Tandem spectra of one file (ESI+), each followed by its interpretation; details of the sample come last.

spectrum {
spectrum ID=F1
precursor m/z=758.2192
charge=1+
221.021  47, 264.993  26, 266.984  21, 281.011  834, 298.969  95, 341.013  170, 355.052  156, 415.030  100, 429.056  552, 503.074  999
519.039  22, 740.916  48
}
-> Likely siloxane background ion. This scan alone may not settle the call. (p = 0.93). RT = 23.0 min

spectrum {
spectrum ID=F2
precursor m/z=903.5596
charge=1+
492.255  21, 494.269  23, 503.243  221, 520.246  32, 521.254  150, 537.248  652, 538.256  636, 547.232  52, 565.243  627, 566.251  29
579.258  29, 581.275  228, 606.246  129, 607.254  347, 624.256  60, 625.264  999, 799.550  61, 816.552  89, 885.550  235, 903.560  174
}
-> Precursor loses H2O to 885.550. Tentatively C=Cc1c(C)c2cc3nc(c4c5nc(cc6[nH]c(cc1[nH]2)c(C)c6CC)C(C)=C5C(=O)OC4(O)C(=O)OC)C(CCC(=O)OCC=C(C)CCCC(C)CCCC(C)CCCC(C)C)C3C or a related isomer (C55H74N4O7, [M+H]+). Class: Tetrapyrroles and derivatives. (p = 0.63). RT = 22.9 min.
Candidates for C55H74N4O7 [M+H]+, with the chance of each: C=Cc1c(C)c2cc3nc(c4c5nc(cc6[nH]c(cc1[nH]2)c(C)c6CC)C(C)=C5C(=O)OC4(O)C(=O)OC)C(CCC(=O)OCC=C(C)CCCC(C)CCCC(C)CCCC(C)C)C3C 63% | other 37%

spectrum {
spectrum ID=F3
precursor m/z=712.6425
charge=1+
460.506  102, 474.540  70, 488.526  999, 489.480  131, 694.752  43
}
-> Ion formula probably C43H86NO6+. RT = 22.9 min

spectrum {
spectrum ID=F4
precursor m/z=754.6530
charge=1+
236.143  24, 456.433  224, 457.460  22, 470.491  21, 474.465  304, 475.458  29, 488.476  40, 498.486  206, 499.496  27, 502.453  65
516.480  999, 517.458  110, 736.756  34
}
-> Composition C45H88NO7+; not identified further. This scan alone may not settle the call. RT = 23.2 min

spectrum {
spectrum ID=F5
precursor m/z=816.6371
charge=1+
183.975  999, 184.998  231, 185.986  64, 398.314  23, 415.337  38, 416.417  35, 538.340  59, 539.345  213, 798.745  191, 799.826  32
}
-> Ion formula probably C46H89NO8P+. The selected precursor is its M+2 isotope peak. RT = 23.1 min

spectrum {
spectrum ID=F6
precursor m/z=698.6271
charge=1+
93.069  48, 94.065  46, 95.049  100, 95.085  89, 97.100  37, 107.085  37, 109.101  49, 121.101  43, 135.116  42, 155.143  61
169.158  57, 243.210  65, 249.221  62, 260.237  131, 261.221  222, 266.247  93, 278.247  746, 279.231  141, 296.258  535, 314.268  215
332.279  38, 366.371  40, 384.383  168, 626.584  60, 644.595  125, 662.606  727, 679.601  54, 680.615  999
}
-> Precursor loses H2O to 680.615, 2 H2O to 662.606, 3 H2O to 644.595. Ion C42H84NO6+, likely [M+H]+ of C42H83NO6; structure open. (p = 0.99). RT = 22.9 min

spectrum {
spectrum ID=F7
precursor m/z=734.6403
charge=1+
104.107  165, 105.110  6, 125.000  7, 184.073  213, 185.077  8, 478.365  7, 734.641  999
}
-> Main product ions: 184.073 C5H15NO4P+, 104.107 C5H14NO+. Tentatively the lipid PC O-34:0 (C42H88NO6P, [M+H]+). (p = 0.57). RT = 22.8 min

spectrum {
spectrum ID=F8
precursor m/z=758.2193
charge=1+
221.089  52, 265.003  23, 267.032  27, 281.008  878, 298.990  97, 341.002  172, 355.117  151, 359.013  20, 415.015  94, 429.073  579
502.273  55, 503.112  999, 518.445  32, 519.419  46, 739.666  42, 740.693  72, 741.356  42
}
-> Likely siloxane background ion. This scan alone may not settle the call. (p = 0.93). RT = 23.2 min

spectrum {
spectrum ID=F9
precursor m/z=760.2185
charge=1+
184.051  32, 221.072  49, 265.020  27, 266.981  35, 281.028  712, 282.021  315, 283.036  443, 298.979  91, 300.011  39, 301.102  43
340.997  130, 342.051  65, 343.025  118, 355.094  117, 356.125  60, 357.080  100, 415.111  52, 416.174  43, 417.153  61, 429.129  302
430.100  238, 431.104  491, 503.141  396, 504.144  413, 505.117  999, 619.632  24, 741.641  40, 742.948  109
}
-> Likely siloxane background ion. This scan alone may not settle the call. (p = 0.93). RT = 23.0 min

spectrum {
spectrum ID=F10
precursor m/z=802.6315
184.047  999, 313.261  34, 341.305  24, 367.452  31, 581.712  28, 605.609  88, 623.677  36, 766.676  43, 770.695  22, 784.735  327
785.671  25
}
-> Ion formula probably C45H89NO8P+. This scan alone may not settle the call. Some main peaks are unassigned, so the spectrum may be mixed. RT = 23.1 min

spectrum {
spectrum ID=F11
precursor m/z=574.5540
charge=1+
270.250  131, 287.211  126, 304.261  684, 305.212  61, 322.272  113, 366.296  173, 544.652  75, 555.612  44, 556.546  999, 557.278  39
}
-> Ion formula probably C38H72NO2+. RT = 23.0 min

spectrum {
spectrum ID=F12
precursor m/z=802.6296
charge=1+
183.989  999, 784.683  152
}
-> Ion formula probably C45H89NO8P+. This scan alone may not settle the call. RT = 22.9 min

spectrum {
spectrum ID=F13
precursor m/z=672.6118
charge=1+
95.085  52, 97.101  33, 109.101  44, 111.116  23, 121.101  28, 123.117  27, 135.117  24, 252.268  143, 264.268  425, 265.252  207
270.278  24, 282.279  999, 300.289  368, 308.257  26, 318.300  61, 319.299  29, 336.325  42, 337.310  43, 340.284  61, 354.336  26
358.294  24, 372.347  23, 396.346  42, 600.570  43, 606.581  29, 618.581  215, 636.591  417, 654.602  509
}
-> Precursor loses H2O to 654.602, 2 H2O to 636.591, 3 H2O to 618.581. Tentatively the lipid Cer 40:0;O5 (C40H81NO6, [M+H]+). (p = 0.68). RT = 23.0 min

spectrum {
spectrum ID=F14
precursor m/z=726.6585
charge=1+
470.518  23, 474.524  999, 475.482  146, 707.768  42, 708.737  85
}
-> Composition C44H88NO6+; not identified further. This scan alone may not settle the call. RT = 23.1 min

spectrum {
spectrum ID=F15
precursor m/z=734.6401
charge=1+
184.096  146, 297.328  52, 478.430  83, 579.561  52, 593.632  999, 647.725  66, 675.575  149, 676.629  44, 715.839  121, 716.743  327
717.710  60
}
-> Ion formula probably C42H89NO6P+. This scan alone may not settle the call. RT = 23.0 min

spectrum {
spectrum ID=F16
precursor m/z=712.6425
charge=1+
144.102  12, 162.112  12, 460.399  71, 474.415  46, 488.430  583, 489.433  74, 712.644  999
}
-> Ion formula probably C43H86NO6+. (p = 0.52). RT = 22.9 min

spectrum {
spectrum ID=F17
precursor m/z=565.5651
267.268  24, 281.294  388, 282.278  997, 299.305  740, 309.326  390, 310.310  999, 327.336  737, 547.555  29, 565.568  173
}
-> Likely N-[2-(hexadecanoylamino)ethyl]octadecanamide, CCCCCCCCCCCCCCCCCC(=O)NCCNC(=O)CCCCCCCCCCCCCCC or a close isomer (C36H72N2O2, [M+H]+). Class: Fatty Acyls. (p = 0.73). RT = 23.2 min.
Candidates for C36H72N2O2 [M+H]+, with the chance of each: N-[2-(hexadecanoylamino)ethyl]octadecanamide, CCCCCCCCCCCCCCCCCC(=O)NCCNC(=O)CCCCCCCCCCCCCCC 73% | other 27%

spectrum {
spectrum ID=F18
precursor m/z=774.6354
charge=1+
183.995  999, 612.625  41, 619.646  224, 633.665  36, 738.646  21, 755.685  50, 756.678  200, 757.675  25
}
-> Ion formula probably C44H89NO7P+. This scan alone may not settle the call. RT = 23.0 min

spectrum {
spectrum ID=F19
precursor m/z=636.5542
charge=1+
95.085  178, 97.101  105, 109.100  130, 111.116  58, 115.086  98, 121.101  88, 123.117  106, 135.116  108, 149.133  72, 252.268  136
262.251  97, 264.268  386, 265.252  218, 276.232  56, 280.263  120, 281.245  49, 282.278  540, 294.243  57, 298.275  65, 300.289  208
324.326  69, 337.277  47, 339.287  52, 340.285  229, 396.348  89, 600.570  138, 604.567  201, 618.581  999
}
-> Composition C39H74NO5+; not identified further. Class: Glycerolipids. (p = 0.99). RT = 23.0 min

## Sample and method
Source given for the study: soil microbial community
Acquired on: LTQ Orbitrap Velos Pro
Study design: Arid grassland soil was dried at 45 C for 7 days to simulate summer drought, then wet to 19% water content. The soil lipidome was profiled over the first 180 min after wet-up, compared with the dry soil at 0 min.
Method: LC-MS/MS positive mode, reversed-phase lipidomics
Material: arid grassland soil
Time: 90 min after wet-up
Treatment: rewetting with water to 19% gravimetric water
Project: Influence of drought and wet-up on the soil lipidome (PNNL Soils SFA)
Tags: soil lipidomics, drought, wet-up
Accession: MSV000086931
